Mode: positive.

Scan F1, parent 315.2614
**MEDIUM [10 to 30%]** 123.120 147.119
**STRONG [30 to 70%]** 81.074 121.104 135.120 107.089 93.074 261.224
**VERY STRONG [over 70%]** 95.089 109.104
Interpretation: No confident formula. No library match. RT 345 s.

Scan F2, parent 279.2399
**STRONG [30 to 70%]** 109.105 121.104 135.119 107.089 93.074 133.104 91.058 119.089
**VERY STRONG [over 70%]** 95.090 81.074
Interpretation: No confident formula. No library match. RT 345 s.

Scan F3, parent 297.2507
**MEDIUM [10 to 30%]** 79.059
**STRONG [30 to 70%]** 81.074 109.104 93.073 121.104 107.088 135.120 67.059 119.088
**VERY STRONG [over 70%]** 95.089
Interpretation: No confident formula. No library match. RT 346 s.

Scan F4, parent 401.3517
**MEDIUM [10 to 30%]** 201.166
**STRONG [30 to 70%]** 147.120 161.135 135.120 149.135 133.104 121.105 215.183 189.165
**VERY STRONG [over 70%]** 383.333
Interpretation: No confident formula. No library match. RT 353 s.

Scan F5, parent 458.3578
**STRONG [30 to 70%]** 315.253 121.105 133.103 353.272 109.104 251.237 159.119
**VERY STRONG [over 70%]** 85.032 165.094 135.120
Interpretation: Low-mass fragments fit 133.103 C10H13+. No confident formula. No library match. RT 353 s.

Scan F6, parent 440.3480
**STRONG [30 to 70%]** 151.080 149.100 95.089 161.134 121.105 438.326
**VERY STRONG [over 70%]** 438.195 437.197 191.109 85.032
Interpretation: Low-mass fragments fit 161.134 C12H17+. No confident formula. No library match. RT 356 s.

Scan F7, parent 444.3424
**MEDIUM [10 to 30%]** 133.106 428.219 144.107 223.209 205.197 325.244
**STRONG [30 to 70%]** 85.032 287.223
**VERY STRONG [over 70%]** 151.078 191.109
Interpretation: No confident formula. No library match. RT 359 s.

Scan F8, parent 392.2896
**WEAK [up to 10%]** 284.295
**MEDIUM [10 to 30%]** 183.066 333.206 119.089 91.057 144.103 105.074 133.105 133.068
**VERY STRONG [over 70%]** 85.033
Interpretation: No confident formula. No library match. RT 361 s.

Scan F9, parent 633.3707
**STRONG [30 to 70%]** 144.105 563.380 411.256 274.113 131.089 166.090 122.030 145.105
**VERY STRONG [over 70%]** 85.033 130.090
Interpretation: No confident formula. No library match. RT 362 s.

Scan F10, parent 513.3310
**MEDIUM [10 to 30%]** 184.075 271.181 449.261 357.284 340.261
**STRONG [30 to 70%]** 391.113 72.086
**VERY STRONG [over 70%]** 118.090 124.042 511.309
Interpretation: No confident formula. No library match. RT 368 s.

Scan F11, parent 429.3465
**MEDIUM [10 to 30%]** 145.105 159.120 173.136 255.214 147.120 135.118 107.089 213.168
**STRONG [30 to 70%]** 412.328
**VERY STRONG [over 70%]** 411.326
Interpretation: Low-mass fragments fit 135.118 C10H15+. No confident formula. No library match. RT 384 s.

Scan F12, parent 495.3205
**MEDIUM [10 to 30%]** 328.197 412.257 179.075 205.123 [C13H17O2+] 163.114
**STRONG [30 to 70%]** 165.094 355.192 [C15H32O7P+] 477.300
**VERY STRONG [over 70%]** 411.251 [C19H40O7P+] 327.194 [C14H32O6P+]
Interpretation: Best ion formula, uncertain: C23H48N2O7P+. This ion alone may not settle the call. RT 387 s.

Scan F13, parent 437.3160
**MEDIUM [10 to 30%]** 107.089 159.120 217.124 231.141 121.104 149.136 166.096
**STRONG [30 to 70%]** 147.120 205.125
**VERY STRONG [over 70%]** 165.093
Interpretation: No confident formula. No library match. RT 389 s.

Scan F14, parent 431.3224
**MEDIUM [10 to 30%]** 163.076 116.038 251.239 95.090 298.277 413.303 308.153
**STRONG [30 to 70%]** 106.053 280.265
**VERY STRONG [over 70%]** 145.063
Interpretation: No confident formula. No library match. RT 400 s.

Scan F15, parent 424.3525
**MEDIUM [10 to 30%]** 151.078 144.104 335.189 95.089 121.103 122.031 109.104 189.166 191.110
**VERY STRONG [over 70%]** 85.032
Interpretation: Low-mass fragments fit 144.104 C7H14NO2+, 121.103 C9H13+. No confident formula. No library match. RT 400 s.

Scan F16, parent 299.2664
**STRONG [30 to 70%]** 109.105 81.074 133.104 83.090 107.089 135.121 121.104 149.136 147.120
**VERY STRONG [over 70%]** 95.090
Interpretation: No confident formula. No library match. RT 407 s.

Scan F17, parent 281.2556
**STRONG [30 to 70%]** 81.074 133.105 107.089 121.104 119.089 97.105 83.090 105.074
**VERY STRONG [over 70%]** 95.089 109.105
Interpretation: No confident formula. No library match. RT 408 s.

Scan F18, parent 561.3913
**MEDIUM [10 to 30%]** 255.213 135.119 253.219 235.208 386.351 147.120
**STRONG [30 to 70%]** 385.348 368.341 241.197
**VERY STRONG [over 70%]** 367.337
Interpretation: No confident formula. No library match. RT 413 s.

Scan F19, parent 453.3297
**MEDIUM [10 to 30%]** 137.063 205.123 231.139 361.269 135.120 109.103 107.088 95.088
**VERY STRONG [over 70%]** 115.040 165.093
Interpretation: Low-mass fragments fit 115.040 C5H7O3+, 109.103 C8H13+. No confident formula. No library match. RT 417 s.

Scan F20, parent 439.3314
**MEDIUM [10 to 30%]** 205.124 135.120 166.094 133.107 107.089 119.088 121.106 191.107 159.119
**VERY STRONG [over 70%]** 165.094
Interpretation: Low-mass fragments fit 159.119 C12H15+. No confident formula. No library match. RT 417 s.

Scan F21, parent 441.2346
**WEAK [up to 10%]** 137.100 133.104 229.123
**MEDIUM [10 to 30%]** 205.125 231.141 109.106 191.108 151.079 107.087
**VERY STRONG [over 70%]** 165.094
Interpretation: Low-mass fragments fit 107.087 C8H11+. No confident formula. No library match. RT 419 s.

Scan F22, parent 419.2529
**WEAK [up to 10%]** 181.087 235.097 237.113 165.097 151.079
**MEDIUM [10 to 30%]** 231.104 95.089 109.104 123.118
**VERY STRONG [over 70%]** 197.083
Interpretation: Low-mass fragments fit 123.118 C9H15+. No confident formula. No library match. RT 420 s.

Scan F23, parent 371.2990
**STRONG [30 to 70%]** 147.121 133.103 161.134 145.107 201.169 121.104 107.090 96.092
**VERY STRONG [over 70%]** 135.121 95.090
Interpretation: Best ion formula, uncertain: C25H39O2+. RT 424 s.

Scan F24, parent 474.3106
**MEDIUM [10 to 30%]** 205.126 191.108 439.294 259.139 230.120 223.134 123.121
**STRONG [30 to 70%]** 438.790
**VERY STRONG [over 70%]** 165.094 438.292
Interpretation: Neutral losses: 2 H2O to 438.292. No confident formula. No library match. RT 426 s.

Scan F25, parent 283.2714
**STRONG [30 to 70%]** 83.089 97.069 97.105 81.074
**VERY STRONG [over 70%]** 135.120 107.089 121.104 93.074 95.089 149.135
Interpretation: No confident formula. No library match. RT 436 s.

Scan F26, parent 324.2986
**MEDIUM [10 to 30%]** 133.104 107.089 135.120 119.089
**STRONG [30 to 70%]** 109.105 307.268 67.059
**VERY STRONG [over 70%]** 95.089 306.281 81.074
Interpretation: No confident formula. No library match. RT 437 s.

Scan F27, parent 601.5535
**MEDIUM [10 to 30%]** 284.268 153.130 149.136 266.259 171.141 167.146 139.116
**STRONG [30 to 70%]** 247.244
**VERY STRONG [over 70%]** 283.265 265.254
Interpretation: Low-mass fragments fit 171.141 C10H19O2+, 153.130 C10H17O+. Ranked ion formulas (unconfirmed): C40H73O3+ (score 0.17, explains 53%). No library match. RT 438 s.

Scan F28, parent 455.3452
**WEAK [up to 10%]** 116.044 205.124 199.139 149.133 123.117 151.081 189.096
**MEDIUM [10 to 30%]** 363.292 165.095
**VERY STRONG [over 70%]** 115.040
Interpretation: Low-mass fragments fit 115.040 C5H7O3+. No confident formula. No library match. RT 440 s.

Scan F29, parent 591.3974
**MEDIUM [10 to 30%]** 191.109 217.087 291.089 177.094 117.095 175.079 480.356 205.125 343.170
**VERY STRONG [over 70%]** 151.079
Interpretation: Best ion formula, uncertain: C34H55O8+. A better scan would help confirm this. RT 441 s.

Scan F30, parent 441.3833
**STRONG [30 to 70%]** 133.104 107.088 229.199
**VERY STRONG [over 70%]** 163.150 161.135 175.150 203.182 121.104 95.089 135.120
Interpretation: Low-mass fragments fit 163.150 C12H19+. No confident formula. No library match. RT 448 s.

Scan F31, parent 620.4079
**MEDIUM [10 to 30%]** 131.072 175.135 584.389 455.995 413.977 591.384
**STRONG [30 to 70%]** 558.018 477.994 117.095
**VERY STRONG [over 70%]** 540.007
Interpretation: Neutral losses: 2 H2O to 584.389. No confident formula. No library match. RT 451 s.

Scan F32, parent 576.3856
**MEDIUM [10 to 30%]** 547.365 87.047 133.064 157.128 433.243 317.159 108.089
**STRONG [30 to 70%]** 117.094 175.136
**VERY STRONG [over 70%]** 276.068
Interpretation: No confident formula. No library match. RT 455 s.

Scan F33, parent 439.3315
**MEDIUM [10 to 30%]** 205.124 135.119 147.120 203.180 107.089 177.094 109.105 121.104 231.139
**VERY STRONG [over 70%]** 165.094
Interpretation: Low-mass fragments fit 135.119 C10H15+. No confident formula. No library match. RT 459 s.

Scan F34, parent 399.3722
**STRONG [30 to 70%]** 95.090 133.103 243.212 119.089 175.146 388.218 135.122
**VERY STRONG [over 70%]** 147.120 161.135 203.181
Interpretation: Best ion formula, uncertain: C27H47N2+. A better scan would help confirm this. RT 462 s.

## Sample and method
Organism or sample type: Mus musculus
Mass spectrometer: impact
Study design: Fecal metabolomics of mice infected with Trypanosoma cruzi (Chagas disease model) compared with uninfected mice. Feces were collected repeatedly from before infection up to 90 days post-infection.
Extract: 50% methanol
Time: day 7 post-infection
Method: LC-MS C18 positive ESI, maXis Impact
Treatment: uninfected control
Latitude and longitude as deposited: 32.84 N, 117.26 W
Health: healthy
Material: feces
Infection phase: post
